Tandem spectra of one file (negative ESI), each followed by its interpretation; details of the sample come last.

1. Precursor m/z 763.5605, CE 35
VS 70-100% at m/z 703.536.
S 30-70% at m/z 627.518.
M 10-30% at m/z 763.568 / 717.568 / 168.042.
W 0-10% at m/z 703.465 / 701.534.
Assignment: Likely the lipid SM 34:1;O3 (C39H79N2O7P, [M+HCOO]-). This scan alone may not settle the call. Confidence 0.72. RT 368 s.
Annotated peaks: 703.536 C38H76N2O7P-; 168.042 C4H11NO4P-

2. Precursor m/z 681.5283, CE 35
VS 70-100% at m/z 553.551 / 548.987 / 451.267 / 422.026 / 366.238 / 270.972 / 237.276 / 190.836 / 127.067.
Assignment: The ion is C40H73O8-. This scan alone may not settle the call. Some main peaks are unassigned, so the spectrum may be mixed. RT 369 s.

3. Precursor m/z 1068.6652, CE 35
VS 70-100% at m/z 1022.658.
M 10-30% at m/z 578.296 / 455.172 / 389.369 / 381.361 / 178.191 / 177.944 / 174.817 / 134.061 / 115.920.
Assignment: Ion formula probably C53H98NO20-. This scan alone may not settle the call. Confidence 0.73. RT 370 s.
Annotated peaks: 1022.658 C52H96NO18-; 134.061 C8H8NO-

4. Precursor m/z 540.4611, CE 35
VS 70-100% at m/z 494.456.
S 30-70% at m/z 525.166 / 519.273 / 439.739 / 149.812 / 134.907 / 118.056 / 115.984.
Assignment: Ion formula probably C32H62NO5-. This scan alone may not settle the call. Some main peaks are unassigned, so the spectrum may be mixed. RT 370 s.

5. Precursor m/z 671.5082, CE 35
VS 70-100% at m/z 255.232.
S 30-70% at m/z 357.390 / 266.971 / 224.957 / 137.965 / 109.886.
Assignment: Reads as inorganic or metal-containing ion. Confidence 0.65. RT 370 s.

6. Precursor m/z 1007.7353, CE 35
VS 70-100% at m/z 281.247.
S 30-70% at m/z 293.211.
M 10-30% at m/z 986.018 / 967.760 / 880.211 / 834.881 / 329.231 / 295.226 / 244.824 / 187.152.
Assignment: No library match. No formula scored well. RT 370 s.

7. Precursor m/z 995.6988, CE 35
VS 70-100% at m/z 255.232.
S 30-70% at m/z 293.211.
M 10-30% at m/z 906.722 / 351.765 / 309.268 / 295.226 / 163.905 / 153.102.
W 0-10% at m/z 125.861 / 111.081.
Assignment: A weak lead: PI O-47:5, C56H101O12P, [M-H]-. This scan alone may not settle the call. Confidence 0.67. RT 371 s.
Annotated peaks: 295.226 C18H31O3-; 293.211 C18H29O3-; 255.232 C16H31O2-; 111.081 C7H11O-

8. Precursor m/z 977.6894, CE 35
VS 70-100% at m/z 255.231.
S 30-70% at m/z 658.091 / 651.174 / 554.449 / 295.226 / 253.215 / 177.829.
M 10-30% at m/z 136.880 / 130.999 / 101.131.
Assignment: Ion formula probably C56H98O11P-. This ion alone may not settle the call. Confidence 0.59. RT 371 s.
Annotated peaks: 295.226 C18H31O3-; 255.231 C16H31O2-; 253.215 C16H29O2-; 130.999 C4H3O5-

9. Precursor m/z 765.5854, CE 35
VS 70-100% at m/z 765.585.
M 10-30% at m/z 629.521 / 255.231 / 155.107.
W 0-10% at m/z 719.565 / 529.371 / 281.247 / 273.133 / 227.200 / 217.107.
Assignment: Ion formula probably C45H81O9-. Confidence 0.72. RT 371 s.
Annotated peaks: 765.585 C45H81O9- precursor; 529.371 C29H53O8-; 281.247 C18H33O2-; 273.133 C13H21O6-; 255.231 C16H31O2-; 227.200 C14H27O2-; 217.107 C10H17O5-; 155.107 C9H15O2-

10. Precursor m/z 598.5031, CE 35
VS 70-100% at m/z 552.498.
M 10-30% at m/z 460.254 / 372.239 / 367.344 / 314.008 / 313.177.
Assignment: Ion formula probably C35H68NO6-. Confidence 0.70. RT 371 s.
Annotated peaks: 552.498 C34H66NO4-; 372.239 C19H34NO6-

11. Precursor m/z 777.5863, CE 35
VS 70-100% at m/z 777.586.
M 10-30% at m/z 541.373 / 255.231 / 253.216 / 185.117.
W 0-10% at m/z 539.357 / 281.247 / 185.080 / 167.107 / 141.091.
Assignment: Ion formula probably C46H81O9-. RT 372 s.
Annotated peaks: 777.586 C46H81O9- precursor; 541.373 C30H53O8-; 539.357 C30H51O8-; 281.247 C18H33O2-; 255.231 C16H31O2-; 253.216 C16H29O2-; 185.117 C10H17O3-; 185.080 C9H13O4-; 167.107 C10H15O2-; 141.091 C8H13O2-

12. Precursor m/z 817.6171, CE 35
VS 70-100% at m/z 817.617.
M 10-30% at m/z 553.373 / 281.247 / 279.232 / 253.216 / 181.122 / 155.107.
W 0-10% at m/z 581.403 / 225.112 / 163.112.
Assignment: Ion formula probably C49H85O9-. RT 372 s.
Annotated peaks: 817.617 C49H85O9- precursor; 581.403 C33H57O8-; 553.373 C31H53O8-; 281.247 C18H33O2-; 279.232 C18H31O2-; 253.216 C16H29O2-; 225.112 C12H17O4-; 181.122 C11H17O2-; 163.112 C11H15O-; 155.107 C9H15O2-

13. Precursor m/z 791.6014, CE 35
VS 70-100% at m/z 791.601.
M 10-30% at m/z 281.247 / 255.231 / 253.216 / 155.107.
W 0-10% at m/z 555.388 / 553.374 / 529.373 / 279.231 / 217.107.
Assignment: Ion formula probably C47H83O9-. Confidence 0.90. RT 373 s.
Annotated peaks: 791.601 C47H83O9- precursor; 555.388 C31H55O8-; 553.374 C31H53O8-; 529.373 C29H53O8-; 281.247 C18H33O2-; 279.231 C18H31O2-; 255.231 C16H31O2-; 253.216 C16H29O2-; 217.107 C10H17O5-; 155.107 C9H15O2-

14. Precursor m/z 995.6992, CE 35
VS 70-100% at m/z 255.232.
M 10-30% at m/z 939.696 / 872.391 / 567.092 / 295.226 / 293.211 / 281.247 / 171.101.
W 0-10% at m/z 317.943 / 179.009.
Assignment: Ion formula probably C56H100O12P-. This scan alone may not settle the call. Confidence 0.70. RT 374 s.
Annotated peaks: 939.696 C54H100O10P-; 295.226 C18H31O3-; 293.211 C18H29O3-; 281.247 C18H33O2-; 255.232 C16H31O2-; 171.101 C9H15O3-

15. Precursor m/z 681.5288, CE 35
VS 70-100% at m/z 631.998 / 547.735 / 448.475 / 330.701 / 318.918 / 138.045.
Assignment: The ion is C40H73O8-. This scan alone may not settle the call. Some main peaks are unassigned, so the spectrum may be mixed. RT 374 s.

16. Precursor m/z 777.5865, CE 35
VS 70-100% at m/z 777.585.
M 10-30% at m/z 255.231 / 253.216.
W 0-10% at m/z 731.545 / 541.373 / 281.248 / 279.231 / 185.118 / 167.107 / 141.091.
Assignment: Ion formula probably C46H81O9-. RT 375 s.
Annotated peaks: 777.585 C46H81O9- precursor; 731.545 C44H75O8-; 541.373 C30H53O8-; 281.248 C18H33O2-; 279.231 C18H31O2-; 255.231 C16H31O2-; 253.216 C16H29O2-; 185.118 C10H17O3-; 167.107 C10H15O2-; 141.091 C8H13O2-

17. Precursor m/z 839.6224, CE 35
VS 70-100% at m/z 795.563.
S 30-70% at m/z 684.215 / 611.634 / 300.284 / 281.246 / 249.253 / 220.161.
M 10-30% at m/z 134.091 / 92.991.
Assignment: Ion formula probably C48H87O11-. This ion alone may not settle the call. Confidence 0.71. RT 375 s.
Annotated peaks: 795.563 C45H79O11-; 611.634 C40H83O3-; 281.246 C18H33O2-

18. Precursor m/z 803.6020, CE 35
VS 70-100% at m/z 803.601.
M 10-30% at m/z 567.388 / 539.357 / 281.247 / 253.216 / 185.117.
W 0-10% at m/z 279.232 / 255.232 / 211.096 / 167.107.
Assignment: Ion formula probably C48H83O9-. RT 376 s.
Annotated peaks: 803.601 C48H83O9- precursor; 567.388 C32H55O8-; 539.357 C30H51O8-; 281.247 C18H33O2-; 279.232 C18H31O2-; 255.232 C16H31O2-; 253.216 C16H29O2-; 211.096 C11H15O4-; 185.117 C10H17O3-; 167.107 C10H15O2-

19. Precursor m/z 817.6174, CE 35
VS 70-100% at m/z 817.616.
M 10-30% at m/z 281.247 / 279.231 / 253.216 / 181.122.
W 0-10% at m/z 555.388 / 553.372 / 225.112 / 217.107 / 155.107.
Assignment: Ion formula probably C49H85O9-. RT 376 s.
Annotated peaks: 817.616 C49H85O9- precursor; 555.388 C31H55O8-; 553.372 C31H53O8-; 281.247 C18H33O2-; 279.231 C18H31O2-; 253.216 C16H29O2-; 225.112 C12H17O4-; 217.107 C10H17O5-; 181.122 C11H17O2-; 155.107 C9H15O2-

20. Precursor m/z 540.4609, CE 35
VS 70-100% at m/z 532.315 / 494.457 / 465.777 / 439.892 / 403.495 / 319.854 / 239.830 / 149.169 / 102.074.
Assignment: Ion formula probably C32H62NO5-. This scan alone may not settle the call. Some main peaks are unassigned, so the spectrum may be mixed. RT 376 s.

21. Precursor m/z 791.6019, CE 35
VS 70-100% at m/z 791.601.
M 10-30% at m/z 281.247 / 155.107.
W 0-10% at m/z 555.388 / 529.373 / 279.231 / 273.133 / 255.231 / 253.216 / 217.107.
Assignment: Ion formula probably C47H83O9-. Confidence 0.90. RT 377 s.
Annotated peaks: 791.601 C47H83O9- precursor; 555.388 C31H55O8-; 529.373 C29H53O8-; 281.247 C18H33O2-; 279.231 C18H31O2-; 273.133 C13H21O6-; 255.231 C16H31O2-; 253.216 C16H29O2-; 217.107 C10H17O5-; 155.107 C9H15O2-

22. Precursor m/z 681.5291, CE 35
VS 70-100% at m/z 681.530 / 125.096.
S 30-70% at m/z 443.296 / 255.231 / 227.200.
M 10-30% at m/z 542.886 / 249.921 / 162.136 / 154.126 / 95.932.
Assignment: Ion formula probably C40H73O8-. RT 377 s.
Annotated peaks: 681.530 C40H73O8- precursor; 443.296 C24H43O7-; 255.231 C16H31O2-; 227.200 C14H27O2-; 125.096 C8H13O-

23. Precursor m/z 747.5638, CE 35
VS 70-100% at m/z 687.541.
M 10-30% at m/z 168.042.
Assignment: Likely the lipid PE-Cer 36:1;O2 (C38H77N2O6P, [M+CH3COO]-). Confidence 0.72. RT 377 s.
Annotated peaks: 687.541 C38H76N2O6P-; 168.042 C4H11NO4P-

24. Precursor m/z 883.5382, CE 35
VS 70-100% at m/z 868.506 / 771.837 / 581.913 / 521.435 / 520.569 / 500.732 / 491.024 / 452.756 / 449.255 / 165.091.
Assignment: Ion formula probably C47H80O13P-. This scan alone may not settle the call. RT 379 s.

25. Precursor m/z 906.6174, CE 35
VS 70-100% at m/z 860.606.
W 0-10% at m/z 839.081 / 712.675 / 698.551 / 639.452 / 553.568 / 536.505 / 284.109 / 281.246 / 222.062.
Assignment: A weak lead: Hex2Cer 34:1;O2, C46H87NO13, [M+HCOO]-. Confidence 0.51. RT 379 s.
Annotated peaks: 860.606 C46H86NO13-; 698.551 C40H76NO8-; 553.568 C40H73-; 536.505 C34H66NO3-; 281.246 C18H33O2-; 222.062 C7H12NO7-

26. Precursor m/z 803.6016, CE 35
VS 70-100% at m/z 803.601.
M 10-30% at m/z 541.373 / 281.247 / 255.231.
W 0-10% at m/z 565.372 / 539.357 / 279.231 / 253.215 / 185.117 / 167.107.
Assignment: Ion formula probably C48H83O9-. RT 379 s.
Annotated peaks: 803.601 C48H83O9- precursor; 565.372 C32H53O8-; 541.373 C30H53O8-; 539.357 C30H51O8-; 281.247 C18H33O2-; 279.231 C18H31O2-; 255.231 C16H31O2-; 253.215 C16H29O2-; 185.117 C10H17O3-; 167.107 C10H15O2-

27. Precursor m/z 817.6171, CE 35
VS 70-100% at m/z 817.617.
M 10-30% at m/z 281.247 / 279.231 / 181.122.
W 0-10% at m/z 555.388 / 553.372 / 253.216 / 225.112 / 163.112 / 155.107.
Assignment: Ion formula probably C49H85O9-. RT 379 s.
Annotated peaks: 817.617 C49H85O9- precursor; 555.388 C31H55O8-; 553.372 C31H53O8-; 281.247 C18H33O2-; 279.231 C18H31O2-; 253.216 C16H29O2-; 225.112 C12H17O4-; 181.122 C11H17O2-; 163.112 C11H15O-; 155.107 C9H15O2-

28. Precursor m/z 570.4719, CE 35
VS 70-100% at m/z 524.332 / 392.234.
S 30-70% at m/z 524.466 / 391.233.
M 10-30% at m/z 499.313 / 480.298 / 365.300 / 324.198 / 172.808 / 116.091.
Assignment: Ion formula probably C33H64NO6-. This scan alone may not settle the call. Some main peaks are unassigned, so the spectrum may be mixed. The spectrum may be mixed. RT 380 s.

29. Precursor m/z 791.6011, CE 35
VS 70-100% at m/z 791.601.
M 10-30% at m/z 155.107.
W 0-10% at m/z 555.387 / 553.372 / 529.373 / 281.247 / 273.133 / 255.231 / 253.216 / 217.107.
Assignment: Ion formula probably C47H83O9-. Confidence 0.90. RT 381 s.
Annotated peaks: 791.601 C47H83O9- precursor; 555.387 C31H55O8-; 553.372 C31H53O8-; 529.373 C29H53O8-; 281.247 C18H33O2-; 273.133 C13H21O6-; 255.231 C16H31O2-; 253.216 C16H29O2-; 217.107 C10H17O5-; 155.107 C9H15O2-

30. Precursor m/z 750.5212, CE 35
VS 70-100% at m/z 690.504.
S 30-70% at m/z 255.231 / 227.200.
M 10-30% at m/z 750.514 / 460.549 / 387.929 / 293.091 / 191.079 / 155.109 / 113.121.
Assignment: Likely formula C38H76NO8P ([M+HCOO]-, ion C39H77NO10P-). Confidence 0.90. RT 381 s.
Annotated peaks: 690.504 C37H73NO8P-; 255.231 C16H31O2-; 227.200 C14H27O2-

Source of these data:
Source: Homo sapiens
Instrument: Obitrap ID-X Tribrid
Clinical group: deceased body donor
Material: tibial bone
Time: 2-10 days (fresh, pre-placement)
Method: HILIC, negative ESI, metabolomics
Decomposition stage: Fresh
Title: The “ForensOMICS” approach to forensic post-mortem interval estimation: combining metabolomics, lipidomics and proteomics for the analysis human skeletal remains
